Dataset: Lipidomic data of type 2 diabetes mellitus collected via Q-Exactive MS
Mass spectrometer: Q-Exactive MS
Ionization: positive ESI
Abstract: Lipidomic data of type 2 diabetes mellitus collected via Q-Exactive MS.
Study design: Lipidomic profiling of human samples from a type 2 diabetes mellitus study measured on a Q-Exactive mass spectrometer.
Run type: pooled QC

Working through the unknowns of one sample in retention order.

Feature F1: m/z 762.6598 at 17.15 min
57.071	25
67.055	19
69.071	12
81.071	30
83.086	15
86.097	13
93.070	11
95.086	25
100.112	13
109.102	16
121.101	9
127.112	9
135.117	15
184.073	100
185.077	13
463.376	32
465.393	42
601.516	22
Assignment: Low-mass fragments fit 127.112 C8H15O+, 121.101 C9H13+, 109.102 C8H13+, 100.112 C6H14N+, 95.086 C7H11+, 93.070 C7H9+, 86.097 C5H12N+, 83.086 C6H11+, 81.071 C6H9+, 69.071 C5H9+. Formula: undetermined. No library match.

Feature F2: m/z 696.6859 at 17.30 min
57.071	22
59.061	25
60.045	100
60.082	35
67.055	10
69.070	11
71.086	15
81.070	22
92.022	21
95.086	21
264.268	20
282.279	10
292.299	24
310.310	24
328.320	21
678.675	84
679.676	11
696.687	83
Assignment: C44H90NO4+; most likely C44H89NO4 as [M+H]+. No structure assigned. Likely class: Sphingolipids.
Annotated peaks: m/z 696.687 precursor | m/z 282.279 C18H36NO+ | m/z 95.086 C7H11+ | m/z 81.070 C6H9+ | m/z 71.086 C5H11+ | m/z 69.070 C5H9+ | m/z 67.055 C5H7+ | m/z 60.082 C3H10N+ | m/z 60.045 C2H6NO+ | m/z 57.071 C4H9+

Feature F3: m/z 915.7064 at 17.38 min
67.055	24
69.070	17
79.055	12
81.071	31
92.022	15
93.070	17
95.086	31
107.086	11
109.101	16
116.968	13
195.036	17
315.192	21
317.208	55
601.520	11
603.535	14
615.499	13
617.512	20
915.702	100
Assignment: Low-mass fragments fit 109.101 C8H13+, 107.086 C8H11+, 95.086 C7H11+, 93.070 C7H9+, 81.071 C6H9+, 79.055 C6H7+, 69.070 C5H9+, 67.055 C5H7+. Formula: undetermined. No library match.

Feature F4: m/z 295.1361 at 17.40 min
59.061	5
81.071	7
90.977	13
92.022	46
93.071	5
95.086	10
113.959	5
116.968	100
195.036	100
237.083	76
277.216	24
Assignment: Low-mass fragments fit 95.086 C7H11+, 81.071 C6H9+. Formula: undetermined. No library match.

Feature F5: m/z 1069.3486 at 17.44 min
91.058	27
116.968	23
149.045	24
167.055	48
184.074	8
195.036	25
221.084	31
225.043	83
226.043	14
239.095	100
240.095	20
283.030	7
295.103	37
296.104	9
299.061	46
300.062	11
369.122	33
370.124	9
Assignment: Reads as siloxane background ion.

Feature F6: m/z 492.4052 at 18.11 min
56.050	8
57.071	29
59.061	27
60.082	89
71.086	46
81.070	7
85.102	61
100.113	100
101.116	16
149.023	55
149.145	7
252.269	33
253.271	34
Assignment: Best ion formula, uncertain: C30H54NO4+. The call may need more than this one scan.
Annotated peaks: m/z 252.269 C17H34N+ | m/z 149.023 C8H5O3+ | m/z 85.102 C6H13+ | m/z 81.070 C6H9+ | m/z 71.086 C5H11+ | m/z 57.071 C4H9+

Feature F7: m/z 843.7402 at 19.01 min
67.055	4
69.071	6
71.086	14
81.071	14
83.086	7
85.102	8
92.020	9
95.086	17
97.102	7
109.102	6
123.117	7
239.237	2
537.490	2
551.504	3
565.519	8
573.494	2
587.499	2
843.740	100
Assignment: Best ion formula, uncertain: C52H100NaO6+.
Annotated peaks: m/z 843.740 precursor | m/z 537.490 C34H65O4+ | m/z 239.237 C16H31O+ | m/z 123.117 C9H15+ | m/z 109.102 C8H13+ | m/z 97.102 C7H13+ | m/z 95.086 C7H11+ | m/z 85.102 C6H13+ | m/z 83.086 C6H11+ | m/z 81.071 C6H9+ | m/z 71.086 C5H11+ | m/z 69.071 C5H9+ | m/z 67.055 C5H7+

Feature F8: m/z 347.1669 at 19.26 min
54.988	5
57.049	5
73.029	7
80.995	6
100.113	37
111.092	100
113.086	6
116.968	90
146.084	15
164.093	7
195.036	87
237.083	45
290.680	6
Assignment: Low-mass fragments fit 164.093 C7H10N5+, 111.092 C6H11N2+, 100.113 C6H14N+, 73.029 C3H5O2+. Formula: undetermined. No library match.

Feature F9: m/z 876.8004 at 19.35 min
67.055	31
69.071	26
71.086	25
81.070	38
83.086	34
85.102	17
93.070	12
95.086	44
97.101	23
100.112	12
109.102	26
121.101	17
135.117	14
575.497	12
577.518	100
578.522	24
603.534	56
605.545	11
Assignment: The ion is C55H106NO6+. Likely class: Glycerolipids.
Annotated peaks: m/z 135.117 C10H15+ | m/z 121.101 C9H13+ | m/z 109.102 C8H13+ | m/z 97.101 C7H13+ | m/z 95.086 C7H11+ | m/z 93.070 C7H9+ | m/z 85.102 C6H13+ | m/z 83.086 C6H11+ | m/z 81.070 C6H9+ | m/z 71.086 C5H11+ | m/z 69.071 C5H9+ | m/z 67.055 C5H7+

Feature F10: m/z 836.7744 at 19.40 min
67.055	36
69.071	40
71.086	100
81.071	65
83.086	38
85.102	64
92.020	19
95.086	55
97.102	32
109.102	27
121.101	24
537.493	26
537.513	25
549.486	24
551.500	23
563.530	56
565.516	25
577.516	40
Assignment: Low-mass fragments fit 109.102 C8H13+, 97.102 C7H13+, 95.086 C7H11+, 85.102 C6H13+, 83.086 C6H11+, 81.071 C6H9+, 71.086 C5H11+. Formula: undetermined. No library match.

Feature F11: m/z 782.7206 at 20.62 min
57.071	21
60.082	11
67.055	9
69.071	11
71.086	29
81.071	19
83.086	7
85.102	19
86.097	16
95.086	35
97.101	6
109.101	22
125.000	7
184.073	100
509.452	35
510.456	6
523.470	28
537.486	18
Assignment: Low-mass fragments fit 109.101 C8H13+, 97.101 C7H13+, 95.086 C7H11+, 86.097 C5H12N+, 85.102 C6H13+, 83.086 C6H11+, 81.071 C6H9+, 67.055 C5H7+. Formula: undetermined. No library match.

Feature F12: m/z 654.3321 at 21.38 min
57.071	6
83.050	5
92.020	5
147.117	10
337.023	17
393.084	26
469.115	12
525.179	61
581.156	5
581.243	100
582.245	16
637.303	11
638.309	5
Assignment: Best ion formula, uncertain: C33H54NO8P2+. The call may need more than this one scan.

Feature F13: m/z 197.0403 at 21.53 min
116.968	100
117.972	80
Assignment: Reads as inorganic or metal-containing ion.

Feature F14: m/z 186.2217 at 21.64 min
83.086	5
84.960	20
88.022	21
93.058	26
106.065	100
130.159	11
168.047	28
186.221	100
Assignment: Best ion formula, uncertain: C12H28N+. The call may need more than this one scan.

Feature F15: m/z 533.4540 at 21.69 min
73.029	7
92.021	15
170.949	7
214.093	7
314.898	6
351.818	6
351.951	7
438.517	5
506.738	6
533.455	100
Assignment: The ion is C32H62NaO4+. This ion alone may not settle the call.

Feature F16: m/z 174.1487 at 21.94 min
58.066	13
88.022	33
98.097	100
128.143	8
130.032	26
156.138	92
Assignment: The ion is C9H20NO2+.
Possible structures for C9H21NO3 [M+H-H2O]+ (probability): Triisopropanolamine, CC(O)CN(CC(C)O)CC(C)O, p=0.30 | not listed, p=0.70
Annotated peaks: m/z 156.138 C9H18NO+ (H2O lost) | m/z 128.143 C8H18N+ (CH2O2 lost) | m/z 98.097 C6H12N+ (C3H8O2 lost) | m/z 58.066 C3H8N+ (C6H12O2 lost)

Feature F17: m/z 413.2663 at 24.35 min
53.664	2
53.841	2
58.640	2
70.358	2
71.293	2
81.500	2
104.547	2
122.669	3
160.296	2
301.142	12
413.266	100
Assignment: The ion is C24H38NaO4+. A better scan would help confirm this.

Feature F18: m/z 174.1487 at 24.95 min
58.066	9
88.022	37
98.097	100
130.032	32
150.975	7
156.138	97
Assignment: The ion is C9H20NO2+.
Possible structures for C9H21NO3 [M+H-H2O]+ (probability): Triisopropanolamine, CC(O)CN(CC(C)O)CC(C)O, p=0.30 | not listed, p=0.70
Annotated peaks: m/z 156.138 C9H18NO+ (H2O lost) | m/z 98.097 C6H12N+ (C3H8O2 lost) | m/z 58.066 C3H8N+ (C6H12O2 lost)
